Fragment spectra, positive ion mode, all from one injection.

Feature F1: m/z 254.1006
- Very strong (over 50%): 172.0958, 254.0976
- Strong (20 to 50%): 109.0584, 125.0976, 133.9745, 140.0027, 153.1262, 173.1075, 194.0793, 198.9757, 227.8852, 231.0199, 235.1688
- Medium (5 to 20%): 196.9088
The ion is C10H17NNaO5+. Another ion of the same compound would help confirm this. Some main peaks are unassigned, so the spectrum may be mixed. Retention 5.7 min.

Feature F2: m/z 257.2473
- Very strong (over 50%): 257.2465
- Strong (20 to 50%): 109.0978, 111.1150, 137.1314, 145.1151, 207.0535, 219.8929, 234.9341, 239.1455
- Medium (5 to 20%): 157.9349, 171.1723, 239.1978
Ion formula probably C16H33O2+. This scan alone may not settle the call. Retention 5.7 min.

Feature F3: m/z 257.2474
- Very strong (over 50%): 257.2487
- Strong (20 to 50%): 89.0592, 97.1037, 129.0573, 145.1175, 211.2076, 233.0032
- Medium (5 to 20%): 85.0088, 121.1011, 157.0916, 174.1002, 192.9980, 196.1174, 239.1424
Ion formula probably C16H33O2+. Some main peaks are unassigned, so the spectrum may be mixed. Retention 5.6 min.

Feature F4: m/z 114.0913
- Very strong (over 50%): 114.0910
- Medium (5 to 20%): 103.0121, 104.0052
The ion is C6H12NO+. This scan alone may not settle the call. Retention 5.5 min.

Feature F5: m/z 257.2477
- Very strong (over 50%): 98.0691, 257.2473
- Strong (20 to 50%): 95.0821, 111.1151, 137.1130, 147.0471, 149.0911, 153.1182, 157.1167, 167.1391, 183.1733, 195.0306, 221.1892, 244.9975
Ion formula probably C16H33O2+. This scan alone may not settle the call. Some main peaks are unassigned, so the spectrum may be mixed. Retention 5.6 min.

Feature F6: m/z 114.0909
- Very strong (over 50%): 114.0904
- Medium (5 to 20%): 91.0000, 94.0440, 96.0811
Likely formula C6H11NO ([M+H]+, ion C6H12NO+). Retention 5.5 min.

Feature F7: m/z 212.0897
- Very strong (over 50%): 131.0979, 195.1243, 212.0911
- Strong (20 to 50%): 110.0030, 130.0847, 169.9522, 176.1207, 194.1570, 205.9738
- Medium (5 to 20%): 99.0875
The ion is C8H15NNaO4+. Another ion of the same compound would help confirm this. Some main peaks are unassigned, so the spectrum may be mixed. Retention 5.5 min.

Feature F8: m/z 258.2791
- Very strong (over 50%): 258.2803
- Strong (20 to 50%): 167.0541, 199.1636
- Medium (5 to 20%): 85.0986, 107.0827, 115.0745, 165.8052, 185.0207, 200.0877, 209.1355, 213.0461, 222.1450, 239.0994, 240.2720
Ion formula probably C16H36NO+. This scan alone may not settle the call. Some main peaks are unassigned, so the spectrum may be mixed. Retention 5.8 min.

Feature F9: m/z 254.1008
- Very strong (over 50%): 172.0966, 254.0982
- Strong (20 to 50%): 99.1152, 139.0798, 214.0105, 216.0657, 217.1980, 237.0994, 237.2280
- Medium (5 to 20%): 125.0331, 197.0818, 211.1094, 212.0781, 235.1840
The ion is C10H17NNaO5+. Another ion of the same compound would help confirm this. Retention 5.7 min.

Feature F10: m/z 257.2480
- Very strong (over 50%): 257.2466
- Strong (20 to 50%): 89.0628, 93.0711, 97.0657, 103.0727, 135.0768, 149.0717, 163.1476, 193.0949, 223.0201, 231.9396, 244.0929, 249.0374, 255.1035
Ion formula probably C16H33O2+. This scan alone may not settle the call. Some main peaks are unassigned, so the spectrum may be mixed. Retention 5.5 min.

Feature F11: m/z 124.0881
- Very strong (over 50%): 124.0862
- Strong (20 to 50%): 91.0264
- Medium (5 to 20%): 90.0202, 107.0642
Ion formula probably C6H10N3+. This scan alone may not settle the call. Retention 5.8 min.

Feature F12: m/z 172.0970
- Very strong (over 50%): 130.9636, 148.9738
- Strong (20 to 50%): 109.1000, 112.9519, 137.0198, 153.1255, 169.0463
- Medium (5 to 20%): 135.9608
Ion formula probably C8H14NO3+. Some main peaks are unassigned, so the spectrum may be mixed. Retention 5.6 min.

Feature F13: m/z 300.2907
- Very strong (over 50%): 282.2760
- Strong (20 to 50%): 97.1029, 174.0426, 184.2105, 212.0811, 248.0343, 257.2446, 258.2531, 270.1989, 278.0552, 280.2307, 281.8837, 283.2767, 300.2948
The ion is C18H38NO2+. Some main peaks are unassigned, so the spectrum may be mixed. Retention 5.6 min.

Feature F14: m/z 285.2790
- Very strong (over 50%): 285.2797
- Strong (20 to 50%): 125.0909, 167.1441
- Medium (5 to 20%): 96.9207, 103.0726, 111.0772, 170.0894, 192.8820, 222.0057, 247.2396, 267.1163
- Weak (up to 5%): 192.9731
Ion formula probably C18H37O2+. Retention 5.7 min.

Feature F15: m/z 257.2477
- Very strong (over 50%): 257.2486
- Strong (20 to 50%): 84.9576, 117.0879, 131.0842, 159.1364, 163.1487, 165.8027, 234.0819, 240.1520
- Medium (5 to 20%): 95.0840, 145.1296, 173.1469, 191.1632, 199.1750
Ion formula probably C16H33O2+. Retention 5.6 min.

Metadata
Species: Homo sapiens
MS platform: maXis
This injection: method: C18 positive ESI, maXis Q-TOF
Study: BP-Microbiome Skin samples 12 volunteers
